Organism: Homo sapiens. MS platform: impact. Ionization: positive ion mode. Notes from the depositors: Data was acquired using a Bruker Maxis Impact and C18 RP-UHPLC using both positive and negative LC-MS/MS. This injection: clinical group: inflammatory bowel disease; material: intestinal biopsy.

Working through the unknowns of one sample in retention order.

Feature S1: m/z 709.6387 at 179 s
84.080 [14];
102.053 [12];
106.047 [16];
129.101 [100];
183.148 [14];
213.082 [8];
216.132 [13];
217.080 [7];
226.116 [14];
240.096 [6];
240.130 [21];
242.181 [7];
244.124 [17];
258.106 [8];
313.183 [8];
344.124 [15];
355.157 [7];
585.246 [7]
Small ions: 102.053 C4H8NO2+, 84.080 C5H10N+.

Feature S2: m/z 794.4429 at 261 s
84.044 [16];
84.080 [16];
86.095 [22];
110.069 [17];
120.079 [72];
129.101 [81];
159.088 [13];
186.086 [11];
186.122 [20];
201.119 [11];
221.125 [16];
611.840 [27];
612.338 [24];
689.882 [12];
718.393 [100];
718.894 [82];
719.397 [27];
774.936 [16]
Small ions: 86.095 C5H12N+, 84.080 C5H10N+. Commonly read as 86.095 (leucine or isoleucine immonium), 84.080 (lysine or pipecolate immonium), though other structures fit.

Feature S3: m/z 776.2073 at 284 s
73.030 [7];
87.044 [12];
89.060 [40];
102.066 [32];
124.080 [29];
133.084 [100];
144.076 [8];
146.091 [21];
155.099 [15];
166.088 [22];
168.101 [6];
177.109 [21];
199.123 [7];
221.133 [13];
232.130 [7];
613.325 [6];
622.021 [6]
Small ions: 89.060 C4H9O2+, 87.044 C4H7O2+, 73.030 C3H5O2+. Commonly read as 89.060 (polyethylene glycol unit), though other structures fit.

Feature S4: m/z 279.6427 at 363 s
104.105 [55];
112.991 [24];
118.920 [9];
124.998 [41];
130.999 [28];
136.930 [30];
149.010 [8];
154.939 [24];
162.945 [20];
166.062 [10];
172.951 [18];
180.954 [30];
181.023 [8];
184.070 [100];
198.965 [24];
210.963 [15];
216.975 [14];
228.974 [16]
No confident match or formula.

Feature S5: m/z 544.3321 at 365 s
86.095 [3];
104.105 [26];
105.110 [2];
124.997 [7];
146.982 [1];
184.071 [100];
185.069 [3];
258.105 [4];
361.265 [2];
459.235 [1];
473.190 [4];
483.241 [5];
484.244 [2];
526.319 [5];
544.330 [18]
Likely the lipid LPC 20:4 (C28H50NO7P, [M+H]+).
Peaks:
- m/z 104.105 C5H14NO+
- m/z 184.071 C5H15NO4P+

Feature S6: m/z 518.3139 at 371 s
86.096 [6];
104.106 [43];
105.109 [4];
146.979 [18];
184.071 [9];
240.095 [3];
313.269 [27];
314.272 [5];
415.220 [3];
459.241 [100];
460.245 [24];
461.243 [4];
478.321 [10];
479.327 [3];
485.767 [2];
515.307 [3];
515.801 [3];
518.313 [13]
Mass differences fit C3H9N to 459.241. Small ions: 104.106 C5H14NO+, 86.096 C5H12N+. Commonly read as 104.106 (choline), though other structures fit.

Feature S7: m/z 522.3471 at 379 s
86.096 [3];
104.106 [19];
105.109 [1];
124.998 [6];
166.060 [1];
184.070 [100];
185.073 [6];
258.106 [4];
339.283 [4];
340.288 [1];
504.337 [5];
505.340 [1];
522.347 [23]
Ion formula C26H53NO7P+; adduct and structure open.

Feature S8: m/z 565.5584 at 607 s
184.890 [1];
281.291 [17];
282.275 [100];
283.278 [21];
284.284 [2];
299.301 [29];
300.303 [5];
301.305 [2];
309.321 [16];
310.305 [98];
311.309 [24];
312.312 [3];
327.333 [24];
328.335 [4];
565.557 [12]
Best ion formula, uncertain: C36H73N2O2+. A better scan would help confirm this. Much of the strong signal is not assigned to this ion.

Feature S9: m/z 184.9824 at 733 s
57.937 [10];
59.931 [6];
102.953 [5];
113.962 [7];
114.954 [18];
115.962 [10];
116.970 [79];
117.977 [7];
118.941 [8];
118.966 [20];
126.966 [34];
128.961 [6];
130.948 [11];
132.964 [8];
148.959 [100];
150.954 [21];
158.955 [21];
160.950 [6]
Reads as inorganic or metal-containing ion.

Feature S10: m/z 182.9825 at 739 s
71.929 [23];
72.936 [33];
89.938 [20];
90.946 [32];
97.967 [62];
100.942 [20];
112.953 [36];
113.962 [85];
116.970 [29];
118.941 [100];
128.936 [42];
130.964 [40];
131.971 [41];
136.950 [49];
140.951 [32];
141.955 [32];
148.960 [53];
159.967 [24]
Reads as inorganic or metal-containing ion.
